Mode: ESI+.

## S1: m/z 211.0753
strong (>30%): 211.075 [C14H11O2+ (precursor)]
medium (5-30%): 105.034 [C7H5O+] 113.060 137.059 155.085 [C12H11+ (C2O2 lost)] 165.070 [C13H9+ (CH2O2 lost)] 165.091 169.049 183.080 [C13H11O+ (CO lost)] 193.065 [C14H9O+ (H2O lost)] 193.086
weak (<5%): 63.919 71.049 83.895 86.091 106.077 149.114
Best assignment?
Ion formula C14H11O2+; adduct and structure open. Confidence 0.96. RT = 376 s

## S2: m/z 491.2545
strong (>30%): 272.165 [C17H22NO2+] 300.159 [C18H22NO3+] 491.254 [C29H35N2O5+ (precursor)]
medium (5-30%): 107.115 148.121 165.091 [C10H13O2+] 190.086 [C11H12NO2+] 192.102 [C11H14NO2+] 206.081 [C11H12NO3+] 206.116 274.178 274.858 476.227
What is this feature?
Ion formula probably C29H35N2O5+. Confidence 0.56. RT = 328 s

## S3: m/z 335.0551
strong (>30%): 307.060 [C18H11O5+ (CO lost)]
medium (5-30%): 279.066 [C17H11O4+ (C2O2 lost)] 335.056 [C19H11O6+ (precursor)]
weak (<5%): 251.070 [C16H11O3+ (C3O3 lost)]
What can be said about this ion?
Ion formula probably C19H11O6+. Confidence 0.74. RT = 337 s

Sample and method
MS platform: Q Exactive
Preparation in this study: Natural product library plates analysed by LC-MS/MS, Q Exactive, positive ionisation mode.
Material: natural product library plate
Method: Q Exactive, positive mode
Study: NIH NPAC ACONN Natural Products - Q-Exactive - Positive
